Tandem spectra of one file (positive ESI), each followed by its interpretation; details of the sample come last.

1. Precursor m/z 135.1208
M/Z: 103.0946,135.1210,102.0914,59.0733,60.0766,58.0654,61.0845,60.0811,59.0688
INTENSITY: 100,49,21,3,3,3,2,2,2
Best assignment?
Tentative composition C6H16NO2+. The selected precursor is its M+1 isotope peak. RT = 0.3 min

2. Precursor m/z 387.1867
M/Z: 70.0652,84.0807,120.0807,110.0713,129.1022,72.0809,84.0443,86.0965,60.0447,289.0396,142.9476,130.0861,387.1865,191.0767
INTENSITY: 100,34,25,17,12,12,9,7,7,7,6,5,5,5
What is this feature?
Tentative composition C16H27N4O7+. Another ion of the same compound would help confirm this. (p = 0.84). RT = 0.6 min.
Peaks:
  m/z 60.0447 C2H6NO+
  m/z 70.0652 C4H8N+
  m/z 72.0809 C4H10N+
  m/z 84.0443 C4H6NO+
  m/z 84.0807 C5H10N+
  m/z 86.0965 C5H12N+
  m/z 110.0713 C5H8N3+
  m/z 120.0807 C8H10N+
  m/z 129.1022 C6H13N2O+
  m/z 130.0861 C6H12NO2+
  m/z 191.0767 C5H11N4O4+
  m/z 387.1865 C16H27N4O7+ precursor

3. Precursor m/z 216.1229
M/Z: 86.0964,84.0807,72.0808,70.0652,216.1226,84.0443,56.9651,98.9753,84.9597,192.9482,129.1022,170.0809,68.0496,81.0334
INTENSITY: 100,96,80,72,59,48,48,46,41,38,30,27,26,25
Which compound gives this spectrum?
Ion C10H18NO4+, likely [M+H]+ of C10H17NO4; structure open. (p = 0.84). RT = 1.4 min.
Peaks:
  m/z 68.0496 C4H6N+
  m/z 70.0652 C4H8N+
  m/z 72.0808 C4H10N+
  m/z 81.0334 C5H5O+
  m/z 84.0443 C4H6NO+
  m/z 84.0807 C5H10N+
  m/z 86.0964 C5H12N+
  m/z 170.0809 C8H12NO3+ (loss of C2H6O)
  m/z 216.1226 C10H18NO4+ precursor

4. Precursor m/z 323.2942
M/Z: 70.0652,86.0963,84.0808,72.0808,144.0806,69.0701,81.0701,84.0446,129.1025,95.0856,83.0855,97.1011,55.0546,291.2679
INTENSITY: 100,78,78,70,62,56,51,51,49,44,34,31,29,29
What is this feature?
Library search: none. Formula: undetermined. Neutral losses: CH4O to 291.2679. Low-mass fragments fit 97.1011 C7H13+, 95.0856 C7H11+, 86.0963 C5H12N+, 84.0808 C5H10N+, 84.0446 C4H6NO+, 83.0855 C6H11+, 81.0701 C6H9+, 72.0808 C4H10N+, 70.0652 C4H8N+, 69.0701 C5H9+, 55.0546 C4H7+. Often a marker: 86.0963 (leucine or isoleucine immonium), 84.0808 (lysine or pipecolate immonium), 84.0446 (glutamate or glutamine fragment); isomers are possible. RT = 1.5 min

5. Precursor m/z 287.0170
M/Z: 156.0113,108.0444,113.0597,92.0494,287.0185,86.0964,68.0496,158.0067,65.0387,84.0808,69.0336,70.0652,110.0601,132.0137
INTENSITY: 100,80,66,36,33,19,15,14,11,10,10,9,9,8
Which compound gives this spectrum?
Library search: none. Formula: undetermined. Low-mass fragments fit 110.0601 C6H8NO+, 108.0444 C6H6NO+, 86.0964 C5H12N+, 84.0808 C5H10N+, 70.0652 C4H8N+, 69.0336 C4H5O+, 68.0496 C4H6N+, 65.0387 C5H5+. Often a marker: 86.0964 (leucine or isoleucine immonium); isomers are possible. RT = 2.4 min

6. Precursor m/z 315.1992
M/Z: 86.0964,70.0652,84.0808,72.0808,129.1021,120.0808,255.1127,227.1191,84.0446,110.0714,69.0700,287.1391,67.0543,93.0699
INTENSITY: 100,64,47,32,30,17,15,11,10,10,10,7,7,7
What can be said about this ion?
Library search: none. Formula: undetermined. Low-mass fragments fit 129.1021 C6H13N2O+, 110.0714 C5H8N3+, 93.0699 C7H9+, 86.0964 C5H12N+, 84.0808 C5H10N+, 84.0446 C4H6NO+, 72.0808 C4H10N+, 70.0652 C4H8N+, 69.0700 C5H9+, 67.0543 C5H7+. Often a marker: 86.0964 (leucine or isoleucine immonium), 84.0808 (lysine or pipecolate immonium), 70.0652 (proline immonium); isomers are possible. RT = 2.5 min

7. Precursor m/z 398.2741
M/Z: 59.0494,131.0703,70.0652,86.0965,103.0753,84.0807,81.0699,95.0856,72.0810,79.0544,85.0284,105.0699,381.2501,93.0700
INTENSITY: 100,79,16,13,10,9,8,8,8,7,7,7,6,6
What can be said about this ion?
Ion C18H40NO8+, likely [M+NH4]+ of C18H36O8; structure open. A better scan would help confirm this. (p = 0.78). RT = 2.6 min.
Ranked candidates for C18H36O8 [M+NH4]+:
  CC(O)COC(C)COC(C)COC(C)COC(C)COC(C)C(=O)O (in silico) 0.14
  something else 0.86
Peaks:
  m/z 59.0494 C3H7O+
  m/z 79.0544 C6H7+
  m/z 81.0699 C6H9+
  m/z 85.0284 C4H5O2+
  m/z 93.0700 C7H9+
  m/z 95.0856 C7H11+
  m/z 103.0753 C5H11O2+
  m/z 105.0699 C8H9+
  m/z 131.0703 C6H11O3+

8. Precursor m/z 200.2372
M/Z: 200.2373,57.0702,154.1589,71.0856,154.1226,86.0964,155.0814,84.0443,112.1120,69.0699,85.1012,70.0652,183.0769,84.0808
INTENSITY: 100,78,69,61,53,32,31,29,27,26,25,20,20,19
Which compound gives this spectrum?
The ion is C13H30N+. RT = 2.8 min

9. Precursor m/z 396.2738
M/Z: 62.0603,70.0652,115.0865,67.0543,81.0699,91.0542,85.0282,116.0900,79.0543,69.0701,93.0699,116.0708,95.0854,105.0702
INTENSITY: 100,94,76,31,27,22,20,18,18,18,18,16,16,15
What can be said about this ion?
Ion C22H38NO5+, likely [M+H]+ of C22H37NO5; structure open. (p = 0.77). RT = 2.8 min.
Ranked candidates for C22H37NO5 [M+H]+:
  Prostaglandin H2-ethanolamine, CCCCCC(O)C=CC1C2CC(OO2)C1CC=CCCCC(=O)NCCO 0.40
  PGI2-EA, CCCCCC(O)C=CC1C(O)CC2OC(=CCCCC(=O)NCCO)CC21 0.07
  something else 0.53
Peaks:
  m/z 62.0603 C2H8NO+
  m/z 67.0543 C5H7+
  m/z 69.0701 C5H9+
  m/z 70.0652 C4H8N+
  m/z 79.0543 C6H7+
  m/z 81.0699 C6H9+
  m/z 85.0282 C4H5O2+
  m/z 91.0542 C7H7+
  m/z 93.0699 C7H9+
  m/z 95.0854 C7H11+
  m/z 105.0702 C8H9+
  m/z 116.0708 C5H10NO2+

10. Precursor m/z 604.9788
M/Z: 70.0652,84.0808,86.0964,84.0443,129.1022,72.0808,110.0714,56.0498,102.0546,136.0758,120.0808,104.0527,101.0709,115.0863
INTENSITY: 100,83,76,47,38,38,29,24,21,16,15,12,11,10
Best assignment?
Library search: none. Formula: undetermined. Low-mass fragments fit 136.0758 C8H10NO+, 129.1022 C6H13N2O+, 120.0808 C8H10N+, 115.0863 C5H11N2O+, 110.0714 C5H8N3+, 102.0546 C4H8NO2+, 101.0709 C4H9N2O+, 86.0964 C5H12N+, 84.0808 C5H10N+, 84.0443 C4H6NO+, 72.0808 C4H10N+, 70.0652 C4H8N+, 56.0498 C3H6N+. Often a marker: 136.0758 (tyrosine immonium), 120.0808 (phenylalanine immonium), 110.0714 (histidine immonium); isomers are possible. RT = 6.0 min

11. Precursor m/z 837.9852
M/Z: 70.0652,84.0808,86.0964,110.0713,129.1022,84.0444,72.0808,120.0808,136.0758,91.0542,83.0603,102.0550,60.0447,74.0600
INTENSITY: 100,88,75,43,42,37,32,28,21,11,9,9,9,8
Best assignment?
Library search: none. Formula: undetermined. Low-mass fragments fit 136.0758 C8H10NO+, 129.1022 C6H13N2O+, 120.0808 C8H10N+, 110.0713 C5H8N3+, 102.0550 C4H8NO2+, 91.0542 C7H7+, 86.0964 C5H12N+, 84.0808 C5H10N+, 84.0444 C4H6NO+, 83.0603 C4H7N2+, 74.0600 C3H8NO+, 72.0808 C4H10N+, 70.0652 C4H8N+, 60.0447 C2H6NO+. Often a marker: 136.0758 (tyrosine immonium), 120.0808 (phenylalanine immonium), 110.0713 (histidine immonium); isomers are possible. RT = 6.0 min

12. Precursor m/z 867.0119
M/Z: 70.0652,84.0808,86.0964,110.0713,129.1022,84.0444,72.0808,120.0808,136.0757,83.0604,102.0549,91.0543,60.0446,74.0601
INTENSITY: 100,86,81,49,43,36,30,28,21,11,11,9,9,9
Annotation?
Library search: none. Formula: undetermined. Low-mass fragments fit 136.0757 C8H10NO+, 129.1022 C6H13N2O+, 120.0808 C8H10N+, 110.0713 C5H8N3+, 102.0549 C4H8NO2+, 91.0543 C7H7+, 86.0964 C5H12N+, 84.0808 C5H10N+, 84.0444 C4H6NO+, 83.0604 C4H7N2+, 74.0601 C3H8NO+, 72.0808 C4H10N+, 70.0652 C4H8N+, 60.0446 C2H6NO+. Often a marker: 136.0757 (tyrosine immonium), 120.0808 (phenylalanine immonium), 110.0713 (histidine immonium); isomers are possible. RT = 6.0 min

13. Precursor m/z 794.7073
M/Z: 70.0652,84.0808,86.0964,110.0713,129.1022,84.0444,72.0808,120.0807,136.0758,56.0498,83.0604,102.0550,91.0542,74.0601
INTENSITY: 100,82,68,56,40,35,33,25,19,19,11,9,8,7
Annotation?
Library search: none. Formula: undetermined. Low-mass fragments fit 136.0758 C8H10NO+, 129.1022 C6H13N2O+, 120.0807 C8H10N+, 110.0713 C5H8N3+, 102.0550 C4H8NO2+, 91.0542 C7H7+, 86.0964 C5H12N+, 84.0808 C5H10N+, 84.0444 C4H6NO+, 83.0604 C4H7N2+, 74.0601 C3H8NO+, 72.0808 C4H10N+, 70.0652 C4H8N+, 56.0498 C3H6N+. Often a marker: 136.0758 (tyrosine immonium), 120.0807 (phenylalanine immonium), 110.0713 (histidine immonium); isomers are possible. RT = 6.0 min

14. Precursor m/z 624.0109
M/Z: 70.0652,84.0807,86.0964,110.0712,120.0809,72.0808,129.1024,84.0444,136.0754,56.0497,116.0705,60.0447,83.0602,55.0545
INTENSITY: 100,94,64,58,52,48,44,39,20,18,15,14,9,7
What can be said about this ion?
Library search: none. Formula: undetermined. Low-mass fragments fit 136.0754 C8H10NO+, 129.1024 C6H13N2O+, 120.0809 C8H10N+, 116.0705 C5H10NO2+, 110.0712 C5H8N3+, 86.0964 C5H12N+, 84.0807 C5H10N+, 84.0444 C4H6NO+, 83.0602 C4H7N2+, 72.0808 C4H10N+, 70.0652 C4H8N+, 60.0447 C2H6NO+, 56.0497 C3H6N+, 55.0545 C4H7+. Often a marker: 136.0754 (tyrosine immonium), 120.0809 (phenylalanine immonium), 110.0712 (histidine immonium); isomers are possible. RT = 6.1 min

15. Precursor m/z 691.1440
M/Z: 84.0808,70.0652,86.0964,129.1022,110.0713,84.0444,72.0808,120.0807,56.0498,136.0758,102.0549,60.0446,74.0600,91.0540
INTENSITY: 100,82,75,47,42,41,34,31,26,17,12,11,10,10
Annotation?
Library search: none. Formula: undetermined. Low-mass fragments fit 136.0758 C8H10NO+, 129.1022 C6H13N2O+, 120.0807 C8H10N+, 110.0713 C5H8N3+, 102.0549 C4H8NO2+, 91.0540 C7H7+, 86.0964 C5H12N+, 84.0808 C5H10N+, 84.0444 C4H6NO+, 74.0600 C3H8NO+, 72.0808 C4H10N+, 70.0652 C4H8N+, 60.0446 C2H6NO+, 56.0498 C3H6N+. Often a marker: 136.0758 (tyrosine immonium), 120.0807 (phenylalanine immonium), 110.0713 (histidine immonium); isomers are possible. RT = 6.1 min

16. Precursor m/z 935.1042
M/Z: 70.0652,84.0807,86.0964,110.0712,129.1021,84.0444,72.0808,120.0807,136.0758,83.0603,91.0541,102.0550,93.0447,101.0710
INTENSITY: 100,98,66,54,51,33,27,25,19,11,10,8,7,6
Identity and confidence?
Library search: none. Formula: undetermined. Low-mass fragments fit 136.0758 C8H10NO+, 129.1021 C6H13N2O+, 120.0807 C8H10N+, 110.0712 C5H8N3+, 102.0550 C4H8NO2+, 101.0710 C4H9N2O+, 93.0447 C5H5N2+, 91.0541 C7H7+, 86.0964 C5H12N+, 84.0807 C5H10N+, 84.0444 C4H6NO+, 83.0603 C4H7N2+, 72.0808 C4H10N+, 70.0652 C4H8N+. Often a marker: 136.0758 (tyrosine immonium), 120.0807 (phenylalanine immonium), 110.0712 (histidine immonium); isomers are possible. RT = 6.1 min

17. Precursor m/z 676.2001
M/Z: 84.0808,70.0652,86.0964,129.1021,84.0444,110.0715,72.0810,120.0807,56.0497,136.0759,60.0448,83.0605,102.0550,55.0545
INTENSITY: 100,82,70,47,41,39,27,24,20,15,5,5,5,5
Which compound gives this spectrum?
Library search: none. Formula: undetermined. Low-mass fragments fit 136.0759 C8H10NO+, 129.1021 C6H13N2O+, 120.0807 C8H10N+, 110.0715 C5H8N3+, 102.0550 C4H8NO2+, 86.0964 C5H12N+, 84.0808 C5H10N+, 84.0444 C4H6NO+, 83.0605 C4H7N2+, 72.0810 C4H10N+, 70.0652 C4H8N+, 60.0448 C2H6NO+, 56.0497 C3H6N+, 55.0545 C4H7+. Often a marker: 120.0807 (phenylalanine immonium), 110.0715 (histidine immonium), 86.0964 (leucine or isoleucine immonium); isomers are possible. RT = 6.1 min

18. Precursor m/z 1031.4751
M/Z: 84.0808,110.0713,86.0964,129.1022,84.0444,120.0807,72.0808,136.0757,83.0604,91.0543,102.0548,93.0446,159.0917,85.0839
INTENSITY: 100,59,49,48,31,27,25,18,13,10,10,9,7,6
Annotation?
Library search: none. Formula: undetermined. Low-mass fragments fit 159.0917 C10H11N2+, 136.0757 C8H10NO+, 129.1022 C6H13N2O+, 120.0807 C8H10N+, 110.0713 C5H8N3+, 102.0548 C4H8NO2+, 93.0446 C5H5N2+, 91.0543 C7H7+, 86.0964 C5H12N+, 84.0808 C5H10N+, 84.0444 C4H6NO+, 83.0604 C4H7N2+, 72.0808 C4H10N+. Often a marker: 136.0757 (tyrosine immonium), 120.0807 (phenylalanine immonium), 110.0713 (histidine immonium); isomers are possible. RT = 6.2 min

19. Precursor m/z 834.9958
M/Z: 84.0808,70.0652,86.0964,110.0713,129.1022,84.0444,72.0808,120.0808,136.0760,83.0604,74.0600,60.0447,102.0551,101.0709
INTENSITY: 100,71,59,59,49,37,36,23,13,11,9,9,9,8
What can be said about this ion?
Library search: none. Formula: undetermined. Low-mass fragments fit 136.0760 C8H10NO+, 129.1022 C6H13N2O+, 120.0808 C8H10N+, 110.0713 C5H8N3+, 102.0551 C4H8NO2+, 101.0709 C4H9N2O+, 86.0964 C5H12N+, 84.0808 C5H10N+, 84.0444 C4H6NO+, 83.0604 C4H7N2+, 74.0600 C3H8NO+, 72.0808 C4H10N+, 70.0652 C4H8N+, 60.0447 C2H6NO+. Often a marker: 120.0808 (phenylalanine immonium), 110.0713 (histidine immonium), 86.0964 (leucine or isoleucine immonium); isomers are possible. RT = 6.2 min

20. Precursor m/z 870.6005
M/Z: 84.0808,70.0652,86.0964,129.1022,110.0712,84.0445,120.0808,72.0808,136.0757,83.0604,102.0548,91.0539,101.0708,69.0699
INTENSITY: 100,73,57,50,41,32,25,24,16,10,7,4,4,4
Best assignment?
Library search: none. Formula: undetermined. Low-mass fragments fit 136.0757 C8H10NO+, 129.1022 C6H13N2O+, 120.0808 C8H10N+, 110.0712 C5H8N3+, 102.0548 C4H8NO2+, 86.0964 C5H12N+, 84.0808 C5H10N+, 84.0445 C4H6NO+, 83.0604 C4H7N2+, 72.0808 C4H10N+, 70.0652 C4H8N+. Often a marker: 136.0757 (tyrosine immonium), 120.0808 (phenylalanine immonium), 110.0712 (histidine immonium); isomers are possible. RT = 6.2 min

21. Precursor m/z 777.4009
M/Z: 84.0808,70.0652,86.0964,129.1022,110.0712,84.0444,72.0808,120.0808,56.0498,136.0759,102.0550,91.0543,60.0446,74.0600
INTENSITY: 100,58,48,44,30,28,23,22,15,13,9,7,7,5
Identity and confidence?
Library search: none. Formula: undetermined. Low-mass fragments fit 136.0759 C8H10NO+, 129.1022 C6H13N2O+, 120.0808 C8H10N+, 110.0712 C5H8N3+, 102.0550 C4H8NO2+, 91.0543 C7H7+, 86.0964 C5H12N+, 84.0808 C5H10N+, 84.0444 C4H6NO+, 72.0808 C4H10N+, 70.0652 C4H8N+, 60.0446 C2H6NO+, 56.0498 C3H6N+. Often a marker: 120.0808 (phenylalanine immonium), 110.0712 (histidine immonium), 86.0964 (leucine or isoleucine immonium); isomers are possible. RT = 6.2 min

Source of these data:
Species: Mus musculus
Mass spectrometer: Q Exactive
This injection: health: healthy; treatment: uninfected control; distance from anus: 25 cm; setting: jejunum; material: small intestine tissue; method: C8 reverse phase, positive mode, Q Exactive ddMS2; time: 12 days post infection
Data set: Mice GIMap Small-Intestine Positive
